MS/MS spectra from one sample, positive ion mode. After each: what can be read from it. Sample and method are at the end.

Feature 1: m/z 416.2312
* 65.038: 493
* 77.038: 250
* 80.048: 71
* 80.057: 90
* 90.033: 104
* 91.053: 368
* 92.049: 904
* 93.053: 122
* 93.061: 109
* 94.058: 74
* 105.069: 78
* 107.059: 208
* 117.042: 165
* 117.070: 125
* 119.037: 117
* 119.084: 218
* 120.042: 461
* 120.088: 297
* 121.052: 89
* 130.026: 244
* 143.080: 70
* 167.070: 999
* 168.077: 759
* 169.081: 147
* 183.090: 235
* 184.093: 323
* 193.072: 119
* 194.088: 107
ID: Likely formula C26H29N3O2 ([M+H]+, ion C26H30N3O2+). RT = 2.2 min.
Fragment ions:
  65.038 C5H5+
  77.038 C6H5+
  80.048 C5H6N+
  90.033 C6H4N+
  91.053 C7H7+
  92.049 C6H6N+
  105.069 C8H9+
  107.059 C6H7N2+
  117.070 C9H9+
  119.084 C9H11+
  143.080 C6H11N2O2+
  168.077 C7H10N3O2+
  183.090 C12H11N2+

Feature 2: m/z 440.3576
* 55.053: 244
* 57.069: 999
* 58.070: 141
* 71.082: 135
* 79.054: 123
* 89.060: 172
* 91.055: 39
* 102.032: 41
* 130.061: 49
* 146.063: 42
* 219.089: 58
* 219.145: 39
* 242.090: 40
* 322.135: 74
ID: Likely formula C22H46O7 ([M+NH4]+, ion C22H50NO7+). Class: Organooxygen compounds. RT = 2.3 min.
Fragment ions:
  55.053 C4H7+
  57.069 C4H9+
  79.054 C6H7+
  89.060 C4H9O2+
Possible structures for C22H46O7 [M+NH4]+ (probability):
  CCCCCCCCCCOCCOCCOCCOCCOCCOCCO (50%)
  none of these (50%)

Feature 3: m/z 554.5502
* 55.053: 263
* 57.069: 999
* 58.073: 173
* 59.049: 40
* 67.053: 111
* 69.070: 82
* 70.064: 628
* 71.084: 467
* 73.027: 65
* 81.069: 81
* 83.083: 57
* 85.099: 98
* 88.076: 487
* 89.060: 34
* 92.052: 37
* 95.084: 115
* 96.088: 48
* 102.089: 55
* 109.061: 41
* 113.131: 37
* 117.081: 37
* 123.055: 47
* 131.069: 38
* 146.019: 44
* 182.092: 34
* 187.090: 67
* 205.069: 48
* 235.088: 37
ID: Ion formula probably C35H72NO3+. RT = 2.3 min.
Fragment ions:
  55.053 C4H7+
  57.069 C4H9+
  59.049 C3H7O+
  67.053 C5H7+
  69.070 C5H9+
  71.084 C5H11+
  73.027 C3H5O2+
  81.069 C6H9+
  85.099 C6H13+
  95.084 C7H11+

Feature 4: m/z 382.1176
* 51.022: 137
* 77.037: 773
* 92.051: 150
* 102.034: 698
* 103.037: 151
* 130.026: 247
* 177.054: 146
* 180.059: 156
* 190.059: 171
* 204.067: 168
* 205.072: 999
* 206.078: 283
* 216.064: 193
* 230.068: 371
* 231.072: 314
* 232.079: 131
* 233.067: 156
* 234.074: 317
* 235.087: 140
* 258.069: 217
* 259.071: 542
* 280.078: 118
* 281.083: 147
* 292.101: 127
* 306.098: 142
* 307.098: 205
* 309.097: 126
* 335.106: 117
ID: No formula scored well. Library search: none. RT = 2.3 min

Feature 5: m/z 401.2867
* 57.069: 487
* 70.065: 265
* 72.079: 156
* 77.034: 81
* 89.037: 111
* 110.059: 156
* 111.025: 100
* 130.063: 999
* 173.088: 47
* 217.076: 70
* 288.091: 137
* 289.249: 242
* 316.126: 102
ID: Low-mass fragments fit 72.079 C4H10N+, 70.065 C4H8N+, 57.069 C4H9+. Often a marker: 70.065 (proline immonium); isomers are possible. No formula scored well. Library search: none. RT = 2.3 min

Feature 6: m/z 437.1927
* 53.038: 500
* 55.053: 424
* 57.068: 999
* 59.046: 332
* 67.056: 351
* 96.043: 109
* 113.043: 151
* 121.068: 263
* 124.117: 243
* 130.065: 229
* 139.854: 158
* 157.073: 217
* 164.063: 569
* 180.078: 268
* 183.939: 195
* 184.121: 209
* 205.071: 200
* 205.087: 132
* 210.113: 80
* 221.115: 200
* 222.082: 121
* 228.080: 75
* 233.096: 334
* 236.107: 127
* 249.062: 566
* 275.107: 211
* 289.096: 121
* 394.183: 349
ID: Ion formula probably C24H30NaO6+. This scan alone may not settle the call. Some main peaks are unassigned, so the spectrum may be mixed. RT = 2.3 min

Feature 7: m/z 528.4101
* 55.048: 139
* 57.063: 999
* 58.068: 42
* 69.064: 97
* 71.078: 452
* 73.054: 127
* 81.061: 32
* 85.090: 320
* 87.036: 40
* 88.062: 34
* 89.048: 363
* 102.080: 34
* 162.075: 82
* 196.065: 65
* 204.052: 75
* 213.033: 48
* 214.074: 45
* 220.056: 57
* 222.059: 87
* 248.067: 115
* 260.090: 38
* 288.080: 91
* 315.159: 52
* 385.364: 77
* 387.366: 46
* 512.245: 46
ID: Ion formula probably C26H58NO9+. This scan alone may not settle the call. Some main peaks are unassigned, so the spectrum may be mixed. RT = 2.3 min

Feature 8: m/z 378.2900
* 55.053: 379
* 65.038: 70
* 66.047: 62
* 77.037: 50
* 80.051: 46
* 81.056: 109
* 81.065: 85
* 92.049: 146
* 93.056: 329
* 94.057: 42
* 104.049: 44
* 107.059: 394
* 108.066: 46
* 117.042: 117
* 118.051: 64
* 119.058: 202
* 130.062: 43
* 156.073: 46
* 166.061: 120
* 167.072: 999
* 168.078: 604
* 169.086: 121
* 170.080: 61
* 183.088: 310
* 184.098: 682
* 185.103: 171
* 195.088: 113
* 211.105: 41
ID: Low-mass fragments fit 92.049 C6H6N+, 55.053 C4H7+. No formula scored well. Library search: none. RT = 2.4 min

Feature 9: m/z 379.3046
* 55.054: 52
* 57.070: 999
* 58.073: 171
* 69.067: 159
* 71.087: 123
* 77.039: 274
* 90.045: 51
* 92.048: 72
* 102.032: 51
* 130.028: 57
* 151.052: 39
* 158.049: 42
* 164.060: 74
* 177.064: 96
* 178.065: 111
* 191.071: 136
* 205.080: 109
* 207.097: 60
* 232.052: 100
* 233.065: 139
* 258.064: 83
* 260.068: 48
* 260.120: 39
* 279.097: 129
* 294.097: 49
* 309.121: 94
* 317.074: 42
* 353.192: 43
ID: Ion formula probably C20H43O6+. This ion alone may not settle the call. RT = 2.4 min.
Fragment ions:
  55.054 C4H7+
  57.070 C4H9+
  77.039 C6H5+

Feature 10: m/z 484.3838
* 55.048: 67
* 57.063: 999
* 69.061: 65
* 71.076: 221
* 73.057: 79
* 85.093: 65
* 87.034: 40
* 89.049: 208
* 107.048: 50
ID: Ion formula probably C24H54NO8+. This scan alone may not settle the call. Some main peaks are unassigned, so the spectrum may be mixed. RT = 2.3 min

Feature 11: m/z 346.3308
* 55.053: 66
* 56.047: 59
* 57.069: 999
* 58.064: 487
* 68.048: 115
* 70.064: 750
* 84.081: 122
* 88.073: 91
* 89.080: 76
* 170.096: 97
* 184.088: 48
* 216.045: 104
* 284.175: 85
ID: Likely formula C20H43NO3 ([M+H]+, ion C20H44NO3+). RT = 2.2 min.
Fragment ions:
  55.053 C4H7+
  57.069 C4H9+
  58.064 C3H8N+
  68.048 C4H6N+
  70.064 C4H8N+
  84.081 C5H10N+
Possible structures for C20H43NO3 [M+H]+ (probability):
  2-[2-(2-hydroxyethoxy)ethyl-tetradecylamino]ethanol, CCCCCCCCCCCCCCN(CCO)CCOCCO (44%)
  2-[2-hydroxyethyl(2-tetradecoxyethyl)amino]ethanol, CCCCCCCCCCCCCCOCCN(CCO)CCO (25%)
  none of these (31%)

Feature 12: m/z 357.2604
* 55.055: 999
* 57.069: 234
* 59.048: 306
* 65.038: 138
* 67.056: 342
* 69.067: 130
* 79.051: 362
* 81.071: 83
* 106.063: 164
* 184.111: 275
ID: Ion formula probably C20H37O5+. This scan alone may not settle the call. RT = 2.4 min.
Fragment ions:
  55.055 C4H7+
  57.069 C4H9+
  59.048 C3H7O+
  65.038 C5H5+
  67.056 C5H7+
  81.071 C6H9+

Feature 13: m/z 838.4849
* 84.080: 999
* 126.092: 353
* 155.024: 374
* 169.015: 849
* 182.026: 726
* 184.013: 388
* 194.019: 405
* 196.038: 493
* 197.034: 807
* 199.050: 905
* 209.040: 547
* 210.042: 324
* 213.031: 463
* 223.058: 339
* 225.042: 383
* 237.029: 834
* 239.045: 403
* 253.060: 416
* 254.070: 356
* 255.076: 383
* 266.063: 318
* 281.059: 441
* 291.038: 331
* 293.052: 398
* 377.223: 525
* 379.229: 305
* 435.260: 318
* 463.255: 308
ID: Low-mass fragments fit 84.080 C5H10N+. Often a marker: 84.080 (lysine or pipecolate immonium); isomers are possible. No formula scored well. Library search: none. RT = 2.4 min

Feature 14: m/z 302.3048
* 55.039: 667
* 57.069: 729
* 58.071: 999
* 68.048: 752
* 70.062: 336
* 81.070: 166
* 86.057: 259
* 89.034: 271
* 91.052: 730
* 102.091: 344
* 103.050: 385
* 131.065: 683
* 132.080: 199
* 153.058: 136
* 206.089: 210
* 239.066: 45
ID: Ion formula probably C18H40NO2+. Some main peaks are unassigned, so the spectrum may be mixed. RT = 2.2 min

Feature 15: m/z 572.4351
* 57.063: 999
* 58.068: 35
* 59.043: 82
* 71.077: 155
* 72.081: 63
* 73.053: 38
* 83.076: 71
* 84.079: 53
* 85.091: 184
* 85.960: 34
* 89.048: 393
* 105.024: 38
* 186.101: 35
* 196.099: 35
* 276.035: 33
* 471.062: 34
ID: Composition C28H62NO10+; not identified further. This scan alone may not settle the call. Some main peaks are unassigned, so the spectrum may be mixed. RT = 2.3 min

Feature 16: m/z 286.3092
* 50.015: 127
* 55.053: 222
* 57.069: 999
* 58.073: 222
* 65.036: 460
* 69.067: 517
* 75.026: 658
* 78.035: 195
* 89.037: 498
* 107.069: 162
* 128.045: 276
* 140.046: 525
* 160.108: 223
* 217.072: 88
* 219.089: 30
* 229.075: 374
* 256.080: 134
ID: Ion formula probably C18H40NO+. This scan alone may not settle the call. Some main peaks are unassigned, so the spectrum may be mixed. RT = 2.2 min

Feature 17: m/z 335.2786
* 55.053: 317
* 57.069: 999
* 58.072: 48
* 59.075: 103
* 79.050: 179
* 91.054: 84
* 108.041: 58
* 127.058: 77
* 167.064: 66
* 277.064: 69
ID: Ion formula probably C18H39O5+. RT = 2.4 min.
Fragment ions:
  55.053 C4H7+
  57.069 C4H9+
  91.054 C7H7+
Possible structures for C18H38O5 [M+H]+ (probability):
  2-[2-[2-(2-decoxyethoxy)ethoxy]ethoxy]ethanol, CCCCCCCCCCOCCOCCOCCOCCO (25%)
  2-[2-[2-[2-(8-methylnonoxy)ethoxy]ethoxy]ethoxy]ethanol, CC(C)CCCCCCCOCCOCCOCCOCCO (4%)
  2-[2-[2-[2-(3-methylnonoxy)ethoxy]ethoxy]ethoxy]ethanol, CCCCCCC(C)CCOCCOCCOCCOCCO (3%)
  none of these (68%)

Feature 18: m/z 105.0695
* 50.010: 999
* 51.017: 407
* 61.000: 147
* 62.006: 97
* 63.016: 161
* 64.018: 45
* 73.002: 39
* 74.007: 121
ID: Composition C8H9+; not identified further. Some main peaks are unassigned, so the spectrum may be mixed. RT = 2.0 min

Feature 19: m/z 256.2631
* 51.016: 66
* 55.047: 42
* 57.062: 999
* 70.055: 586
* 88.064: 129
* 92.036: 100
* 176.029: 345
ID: Ion formula probably C16H34NO+. This ion alone may not settle the call. Some main peaks are unassigned, so the spectrum may be mixed. RT = 2.1 min

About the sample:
Sample origin: Antarctic bacteria
MS platform: Agilent QTOF
Treatment: sodium nitroprusside (SNP)
Medium: M2
Title: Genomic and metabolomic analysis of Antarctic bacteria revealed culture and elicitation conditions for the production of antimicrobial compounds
Tags: Metabolome, Antarctic, Bacteria
MassIVE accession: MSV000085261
